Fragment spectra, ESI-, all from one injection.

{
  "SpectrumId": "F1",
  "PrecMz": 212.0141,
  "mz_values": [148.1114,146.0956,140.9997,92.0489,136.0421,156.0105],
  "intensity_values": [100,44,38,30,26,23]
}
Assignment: No confident formula. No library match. The spectrum may be mixed. Retention 0.7 min. Collision energy 30.

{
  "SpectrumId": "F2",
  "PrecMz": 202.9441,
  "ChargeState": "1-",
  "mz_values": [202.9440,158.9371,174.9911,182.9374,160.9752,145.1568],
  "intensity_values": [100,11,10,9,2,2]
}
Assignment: Likely inorganic or metal-containing ion. Retention 0.7 min. Collision energy 30.

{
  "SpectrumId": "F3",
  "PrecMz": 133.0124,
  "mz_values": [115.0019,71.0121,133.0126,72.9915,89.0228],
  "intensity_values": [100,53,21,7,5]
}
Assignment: No confident formula. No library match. Retention 0.7 min. Collision energy 30.

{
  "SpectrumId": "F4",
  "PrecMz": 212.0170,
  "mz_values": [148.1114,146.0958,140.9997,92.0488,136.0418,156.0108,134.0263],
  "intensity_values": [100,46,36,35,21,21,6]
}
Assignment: No confident formula. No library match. The spectrum may be mixed. Retention 0.7 min. Collision energy 30.

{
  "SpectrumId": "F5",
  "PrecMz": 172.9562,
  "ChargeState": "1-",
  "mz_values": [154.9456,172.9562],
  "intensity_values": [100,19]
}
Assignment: Ion formula probably C7H3Cl2O-. May be an in-source fragment. Retention 0.8 min. Collision energy 30.

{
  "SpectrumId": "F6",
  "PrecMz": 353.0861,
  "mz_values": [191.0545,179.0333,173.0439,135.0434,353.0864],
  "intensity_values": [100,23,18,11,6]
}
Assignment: Likely Chlorogenic Acid, O=C(C=Cc1ccc(O)c(O)c1)OC1CC(O)(C(=O)O)CC(O)C1O (C16H18O9, [M-H]-). Class: Cinnamic acids and derivatives. Retention 0.8 min. Collision energy 30.
Assigned peaks: m/z 135.0434 C8H7O2-; m/z 173.0439 C7H9O5-; m/z 179.0333 C9H7O4- caffeate; m/z 191.0545 C7H11O6- quinate; m/z 353.0864 C16H17O9- (precursor)
Chance of each structure for C16H18O9 [M-H]-: Chlorogenic Acid, O=C(C=Cc1ccc(O)c(O)c1)OC1CC(O)(C(=O)O)CC(O)C1O, p=0.73; 1-Caffeoylquinic acid, O=C(C=Cc1ccc(O)c(O)c1)OC1(C(=O)O)CC(O)C(O)C(O)C1, p=0.05; Cryptochlorogenic acid, O=C(C=Cc1ccc(O)c(O)c1)OC1C(O)CC(O)(C(=O)O)CC1O, p=0.05; not listed, p=0.17

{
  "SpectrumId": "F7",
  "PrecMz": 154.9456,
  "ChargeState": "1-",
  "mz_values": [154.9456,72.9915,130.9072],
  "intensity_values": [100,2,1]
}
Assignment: Ion formula probably C7HCl2-. May be an in-source fragment. Retention 0.8 min. Collision energy 30.

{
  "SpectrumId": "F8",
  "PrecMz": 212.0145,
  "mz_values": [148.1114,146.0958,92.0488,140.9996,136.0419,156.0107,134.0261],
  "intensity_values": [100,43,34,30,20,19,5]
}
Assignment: No confident formula. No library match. The spectrum may be mixed. Retention 0.8 min. Collision energy 30.

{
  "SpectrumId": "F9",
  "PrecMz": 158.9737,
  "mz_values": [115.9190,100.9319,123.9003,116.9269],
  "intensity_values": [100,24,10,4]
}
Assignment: Likely inorganic or metal-containing ion. Retention 0.8 min. Collision energy 30.

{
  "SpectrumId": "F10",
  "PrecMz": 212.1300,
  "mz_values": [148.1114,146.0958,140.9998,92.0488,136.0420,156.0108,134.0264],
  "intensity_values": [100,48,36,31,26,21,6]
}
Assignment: Precursor loses CH2O2 + H2O to 148.1114. No confident formula. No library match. The spectrum may be mixed. Retention 0.8 min. Collision energy 30.

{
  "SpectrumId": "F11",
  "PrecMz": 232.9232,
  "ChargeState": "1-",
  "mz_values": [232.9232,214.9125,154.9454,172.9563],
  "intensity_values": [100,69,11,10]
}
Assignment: Likely inorganic or metal-containing ion. Retention 0.8 min. Collision energy 30.

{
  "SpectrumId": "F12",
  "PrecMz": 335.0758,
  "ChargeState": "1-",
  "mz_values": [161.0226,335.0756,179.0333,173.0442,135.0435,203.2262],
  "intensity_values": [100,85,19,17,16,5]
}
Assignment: Likely formula C16H16O8 ([M-H]-, ion C16H15O8-). Class: Cinnamic acids and derivatives. Retention 0.8 min. Collision energy 30.
Assigned peaks: m/z 135.0435 C8H7O2-; m/z 161.0226 C9H5O3-; m/z 173.0442 C7H9O5-; m/z 179.0333 C9H7O4-; m/z 335.0756 C16H15O8- (precursor)
Chance of each structure for C16H16O8 [M-H]-: 3-Caffeoylquinic acid lactone, O=C(C=Cc1ccc(O)c(O)c1)OC1CC2(O)CC(OC2=O)C1O, p=0.10; 4-Caffeoyl-1,5-quinide, O=C(C=Cc1ccc(O)c(O)c1)OC1C(O)CC2(O)CC1OC2=O, p=0.09; 4-o-caffeoylshikimic acid, O=C(C=Cc1ccc(O)c(O)c1)OC1C(O)C=C(C(=O)O)CC1O, p=0.04; Dactylifric acid, O=C(C=Cc1ccc(O)c(O)c1)OC1C=C(C(=O)O)CC(O)C1O, p=0.04; O=C(C=Cc1ccc(O)c(O)c1)OC1CC2(O)CC(O)C1OC2=O, p=0.03; not listed, p=0.70

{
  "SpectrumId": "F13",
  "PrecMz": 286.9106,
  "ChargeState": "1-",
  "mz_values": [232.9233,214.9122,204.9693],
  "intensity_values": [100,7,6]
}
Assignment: Likely metal adduct ion. Retention 0.8 min. Collision energy 30.

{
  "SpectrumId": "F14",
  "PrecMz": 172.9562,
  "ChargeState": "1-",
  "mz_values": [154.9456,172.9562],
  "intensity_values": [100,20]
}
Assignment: Ion formula probably C7H3Cl2O-. May be an in-source fragment. Retention 0.8 min. Collision energy 30.

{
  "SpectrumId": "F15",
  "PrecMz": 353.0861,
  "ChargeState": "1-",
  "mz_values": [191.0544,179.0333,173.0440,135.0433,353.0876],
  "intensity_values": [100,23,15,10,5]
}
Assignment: Likely Chlorogenic Acid, O=C(C=Cc1ccc(O)c(O)c1)OC1CC(O)(C(=O)O)CC(O)C1O (C16H18O9, [M-H]-). Class: Cinnamic acids and derivatives. Retention 0.8 min. Collision energy 30.
Assigned peaks: m/z 135.0433 C8H7O2-; m/z 173.0440 C7H9O5-; m/z 179.0333 C9H7O4- caffeate; m/z 191.0544 C7H11O6- quinate; m/z 353.0876 C16H17O9- (precursor)
Chance of each structure for C16H18O9 [M-H]-: Chlorogenic Acid, O=C(C=Cc1ccc(O)c(O)c1)OC1CC(O)(C(=O)O)CC(O)C1O, p=0.73; 1-Caffeoylquinic acid, O=C(C=Cc1ccc(O)c(O)c1)OC1(C(=O)O)CC(O)C(O)C(O)C1, p=0.05; Cryptochlorogenic acid, O=C(C=Cc1ccc(O)c(O)c1)OC1C(O)CC(O)(C(=O)O)CC1O, p=0.05; not listed, p=0.17

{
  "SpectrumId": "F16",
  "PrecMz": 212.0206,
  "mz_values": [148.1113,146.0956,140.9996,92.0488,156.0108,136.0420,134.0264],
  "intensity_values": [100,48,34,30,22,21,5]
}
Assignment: No confident formula. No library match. The spectrum may be mixed. Retention 0.8 min. Collision energy 30.

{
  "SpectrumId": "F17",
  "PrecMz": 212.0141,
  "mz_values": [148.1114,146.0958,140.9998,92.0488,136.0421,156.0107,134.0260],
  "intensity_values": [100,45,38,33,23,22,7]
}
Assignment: No confident formula. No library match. The spectrum may be mixed. Retention 0.8 min. Collision energy 30.

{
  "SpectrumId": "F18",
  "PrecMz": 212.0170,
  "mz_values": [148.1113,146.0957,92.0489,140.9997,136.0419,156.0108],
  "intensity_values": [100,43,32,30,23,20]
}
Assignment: No confident formula. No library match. The spectrum may be mixed. Retention 0.8 min. Collision energy 30.

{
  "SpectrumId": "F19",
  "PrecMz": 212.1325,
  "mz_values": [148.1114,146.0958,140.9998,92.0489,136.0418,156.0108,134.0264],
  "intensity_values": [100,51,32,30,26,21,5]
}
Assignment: No confident formula. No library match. The spectrum may be mixed. Retention 0.8 min. Collision energy 30.

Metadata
Source: Homo sapiens
Instrument: Thermo Q Exactive Plus Orbitrap
Time: time point 1
Method: CSH, negative mode
Material: jejunum lumen supernatant
This injection: factor: Time point 1
Data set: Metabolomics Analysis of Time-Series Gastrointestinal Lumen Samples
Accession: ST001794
